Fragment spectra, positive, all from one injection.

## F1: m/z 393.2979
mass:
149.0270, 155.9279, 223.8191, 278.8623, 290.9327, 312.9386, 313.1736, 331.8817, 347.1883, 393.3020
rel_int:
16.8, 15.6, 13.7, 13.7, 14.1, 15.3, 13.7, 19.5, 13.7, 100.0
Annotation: Composition C22H42NaO4+; not identified further. This ion alone may not settle the call. Much of the strong signal is not assigned to this ion. RT 14.2 min.

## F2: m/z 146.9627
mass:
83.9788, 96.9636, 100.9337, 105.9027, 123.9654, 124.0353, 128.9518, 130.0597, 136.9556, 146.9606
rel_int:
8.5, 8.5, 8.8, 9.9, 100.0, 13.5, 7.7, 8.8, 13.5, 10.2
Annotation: Reads as inorganic or metal-containing ion. Estimated probability 0.65. RT 14.2 min.

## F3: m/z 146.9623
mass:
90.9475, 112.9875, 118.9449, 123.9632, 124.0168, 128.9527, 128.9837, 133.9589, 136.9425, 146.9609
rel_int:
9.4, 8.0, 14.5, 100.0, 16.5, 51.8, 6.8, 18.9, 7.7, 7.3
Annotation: Reads as inorganic or metal-containing ion. Estimated probability 0.80. RT 14.3 min.

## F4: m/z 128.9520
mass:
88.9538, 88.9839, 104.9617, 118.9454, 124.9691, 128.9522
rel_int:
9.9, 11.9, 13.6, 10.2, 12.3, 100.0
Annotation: Reads as inorganic or metal-containing ion. Estimated probability 0.65. RT 14.3 min.

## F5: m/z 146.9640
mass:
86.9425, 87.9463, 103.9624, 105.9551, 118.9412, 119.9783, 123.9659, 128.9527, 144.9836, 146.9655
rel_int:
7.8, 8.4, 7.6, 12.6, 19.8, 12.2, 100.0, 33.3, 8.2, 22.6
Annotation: Reads as inorganic or metal-containing ion. Estimated probability 0.80. RT 14.3 min.

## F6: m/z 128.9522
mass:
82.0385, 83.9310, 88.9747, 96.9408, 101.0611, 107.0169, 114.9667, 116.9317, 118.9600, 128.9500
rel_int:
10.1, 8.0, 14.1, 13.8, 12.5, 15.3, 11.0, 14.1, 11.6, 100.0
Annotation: Reads as inorganic or metal-containing ion. Estimated probability 0.65. RT 14.3 min.

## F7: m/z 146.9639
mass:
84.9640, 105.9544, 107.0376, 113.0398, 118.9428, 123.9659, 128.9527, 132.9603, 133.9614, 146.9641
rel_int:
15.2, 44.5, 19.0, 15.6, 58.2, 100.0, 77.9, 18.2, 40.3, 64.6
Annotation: Reads as inorganic or metal-containing ion. Estimated probability 0.80. RT 14.3 min.

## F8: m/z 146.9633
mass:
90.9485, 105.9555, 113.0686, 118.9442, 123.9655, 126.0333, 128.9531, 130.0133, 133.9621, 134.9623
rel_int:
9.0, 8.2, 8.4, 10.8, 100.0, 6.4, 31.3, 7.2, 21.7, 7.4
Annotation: Reads as inorganic or metal-containing ion. Estimated probability 0.80. RT 14.4 min.

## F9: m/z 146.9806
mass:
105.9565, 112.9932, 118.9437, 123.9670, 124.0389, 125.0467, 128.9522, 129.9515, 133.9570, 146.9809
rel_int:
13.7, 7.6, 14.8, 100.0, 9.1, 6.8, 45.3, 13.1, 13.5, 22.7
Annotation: Reads as inorganic or metal-containing ion. Estimated probability 0.80. RT 14.4 min.

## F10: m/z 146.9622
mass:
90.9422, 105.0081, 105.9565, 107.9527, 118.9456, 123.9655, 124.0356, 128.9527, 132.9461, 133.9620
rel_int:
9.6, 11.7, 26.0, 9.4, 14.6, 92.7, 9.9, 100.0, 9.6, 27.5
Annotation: Reads as inorganic or metal-containing ion. Estimated probability 0.80. RT 14.4 min.

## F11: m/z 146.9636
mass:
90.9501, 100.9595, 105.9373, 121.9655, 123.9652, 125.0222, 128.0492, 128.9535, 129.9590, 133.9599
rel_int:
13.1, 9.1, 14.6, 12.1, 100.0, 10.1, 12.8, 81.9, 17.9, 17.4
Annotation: Reads as inorganic or metal-containing ion. Estimated probability 0.80. RT 14.4 min.

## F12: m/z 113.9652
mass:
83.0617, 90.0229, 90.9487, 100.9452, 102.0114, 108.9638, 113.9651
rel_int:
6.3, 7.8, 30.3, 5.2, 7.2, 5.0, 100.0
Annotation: Likely iron adduct ion: FeC2H4NO+. Estimated probability 0.92. RT 14.4 min.

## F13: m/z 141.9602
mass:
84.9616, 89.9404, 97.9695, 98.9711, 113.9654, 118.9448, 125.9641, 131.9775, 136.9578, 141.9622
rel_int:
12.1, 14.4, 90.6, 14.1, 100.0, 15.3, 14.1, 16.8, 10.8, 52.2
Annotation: Reads as inorganic or metal-containing ion. Estimated probability 0.80. RT 14.5 min.

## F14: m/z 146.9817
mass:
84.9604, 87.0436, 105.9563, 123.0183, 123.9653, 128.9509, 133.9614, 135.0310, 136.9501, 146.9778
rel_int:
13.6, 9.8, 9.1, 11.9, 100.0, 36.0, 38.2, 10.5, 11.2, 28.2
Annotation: Reads as inorganic or metal-containing ion. Estimated probability 0.80. RT 14.5 min.

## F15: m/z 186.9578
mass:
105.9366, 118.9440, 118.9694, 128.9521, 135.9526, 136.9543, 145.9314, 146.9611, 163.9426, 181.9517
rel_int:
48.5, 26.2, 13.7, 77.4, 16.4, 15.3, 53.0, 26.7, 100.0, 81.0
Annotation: Reads as inorganic or metal-containing ion. Estimated probability 0.80. RT 14.5 min.

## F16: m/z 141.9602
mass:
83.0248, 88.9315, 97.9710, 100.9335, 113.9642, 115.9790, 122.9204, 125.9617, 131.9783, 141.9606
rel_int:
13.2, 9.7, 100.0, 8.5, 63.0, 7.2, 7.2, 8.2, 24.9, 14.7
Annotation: Reads as inorganic or metal-containing ion. Estimated probability 0.80. RT 14.5 min.

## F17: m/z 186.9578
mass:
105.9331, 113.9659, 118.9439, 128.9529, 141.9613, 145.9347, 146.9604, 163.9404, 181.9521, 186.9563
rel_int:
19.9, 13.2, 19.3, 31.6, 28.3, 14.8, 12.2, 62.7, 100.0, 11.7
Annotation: Reads as inorganic or metal-containing ion. Estimated probability 0.80. RT 14.5 min.

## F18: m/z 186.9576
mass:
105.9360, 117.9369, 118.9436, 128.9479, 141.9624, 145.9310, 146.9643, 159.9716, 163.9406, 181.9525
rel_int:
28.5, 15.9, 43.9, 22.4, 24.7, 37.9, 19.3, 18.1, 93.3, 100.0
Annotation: Reads as inorganic or metal-containing ion. Estimated probability 0.80. RT 14.5 min.

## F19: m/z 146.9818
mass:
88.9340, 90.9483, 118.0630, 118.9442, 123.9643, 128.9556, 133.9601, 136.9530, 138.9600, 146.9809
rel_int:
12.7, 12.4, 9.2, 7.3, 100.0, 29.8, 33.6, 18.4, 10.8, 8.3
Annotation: Reads as inorganic or metal-containing ion. Estimated probability 0.80. RT 14.6 min.

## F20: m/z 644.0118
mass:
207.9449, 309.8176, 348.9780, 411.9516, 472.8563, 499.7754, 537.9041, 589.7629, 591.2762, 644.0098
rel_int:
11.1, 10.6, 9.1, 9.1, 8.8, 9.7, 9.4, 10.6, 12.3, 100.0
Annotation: Reads as inorganic or metal-containing ion. Estimated probability 0.65. RT 14.6 min.

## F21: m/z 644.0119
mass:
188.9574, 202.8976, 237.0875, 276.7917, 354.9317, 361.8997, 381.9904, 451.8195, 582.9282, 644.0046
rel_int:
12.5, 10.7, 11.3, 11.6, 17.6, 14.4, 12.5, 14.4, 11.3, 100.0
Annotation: Reads as inorganic or metal-containing ion. Estimated probability 0.65. RT 14.6 min.

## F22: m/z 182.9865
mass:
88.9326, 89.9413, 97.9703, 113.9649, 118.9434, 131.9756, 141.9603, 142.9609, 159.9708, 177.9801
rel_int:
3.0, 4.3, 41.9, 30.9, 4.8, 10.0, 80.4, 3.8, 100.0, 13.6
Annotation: Reads as inorganic or metal-containing ion. Estimated probability 0.80. RT 14.6 min.

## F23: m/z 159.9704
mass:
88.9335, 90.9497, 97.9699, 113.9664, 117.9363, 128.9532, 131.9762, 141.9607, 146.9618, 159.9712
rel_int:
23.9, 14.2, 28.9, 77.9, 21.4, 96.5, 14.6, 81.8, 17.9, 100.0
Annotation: Reads as inorganic or metal-containing ion. Estimated probability 0.80. RT 14.7 min.

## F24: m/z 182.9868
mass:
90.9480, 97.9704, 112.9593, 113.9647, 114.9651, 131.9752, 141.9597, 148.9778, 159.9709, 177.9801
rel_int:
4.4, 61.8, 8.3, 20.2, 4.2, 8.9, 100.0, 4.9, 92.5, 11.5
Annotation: Reads as inorganic or metal-containing ion. Estimated probability 0.80. RT 14.7 min.

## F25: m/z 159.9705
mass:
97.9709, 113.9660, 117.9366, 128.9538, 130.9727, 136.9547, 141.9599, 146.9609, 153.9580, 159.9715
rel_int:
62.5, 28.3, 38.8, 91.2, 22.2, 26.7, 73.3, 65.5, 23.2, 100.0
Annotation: Reads as inorganic or metal-containing ion. Estimated probability 0.80. RT 14.7 min.

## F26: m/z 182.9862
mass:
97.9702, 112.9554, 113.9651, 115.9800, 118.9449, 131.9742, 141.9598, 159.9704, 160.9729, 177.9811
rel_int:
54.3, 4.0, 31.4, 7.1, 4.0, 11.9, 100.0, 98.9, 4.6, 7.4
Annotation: Reads as inorganic or metal-containing ion. Estimated probability 0.80. RT 14.7 min.

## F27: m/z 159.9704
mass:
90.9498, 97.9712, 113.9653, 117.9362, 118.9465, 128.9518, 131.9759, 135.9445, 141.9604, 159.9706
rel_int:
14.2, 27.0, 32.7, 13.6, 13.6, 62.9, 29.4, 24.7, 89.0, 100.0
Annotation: Reads as inorganic or metal-containing ion. Estimated probability 0.80. RT 14.7 min.

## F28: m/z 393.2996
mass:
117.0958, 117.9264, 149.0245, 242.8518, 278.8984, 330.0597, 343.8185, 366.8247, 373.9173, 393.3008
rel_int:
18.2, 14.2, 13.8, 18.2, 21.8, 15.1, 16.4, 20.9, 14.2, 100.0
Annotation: Best ion formula, uncertain: C22H42NaO4+. This ion alone may not settle the call. Much of the strong signal is not assigned to this ion. RT 14.7 min.

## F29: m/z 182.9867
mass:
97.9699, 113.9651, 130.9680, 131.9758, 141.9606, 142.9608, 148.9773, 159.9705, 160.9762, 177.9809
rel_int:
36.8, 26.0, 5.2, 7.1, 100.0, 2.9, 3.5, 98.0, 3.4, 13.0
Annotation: Reads as inorganic or metal-containing ion. Estimated probability 0.80. RT 14.8 min.

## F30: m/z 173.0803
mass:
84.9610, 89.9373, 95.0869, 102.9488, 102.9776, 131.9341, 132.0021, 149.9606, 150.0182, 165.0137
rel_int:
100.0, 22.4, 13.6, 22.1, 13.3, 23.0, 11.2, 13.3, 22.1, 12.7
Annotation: Best ion formula, uncertain: C8H13O4+. The call may need more than this one scan. Much of the strong signal is not assigned to this ion. RT 14.8 min.

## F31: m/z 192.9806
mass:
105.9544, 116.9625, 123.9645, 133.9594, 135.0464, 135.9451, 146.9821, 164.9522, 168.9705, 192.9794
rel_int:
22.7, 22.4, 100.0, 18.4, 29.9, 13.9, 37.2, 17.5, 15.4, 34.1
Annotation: Reads as inorganic or metal-containing ion. Estimated probability 0.65. RT 14.9 min.

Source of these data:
Mass spectrometer: maXis 4G
Sample metadata: run type: blank
Title: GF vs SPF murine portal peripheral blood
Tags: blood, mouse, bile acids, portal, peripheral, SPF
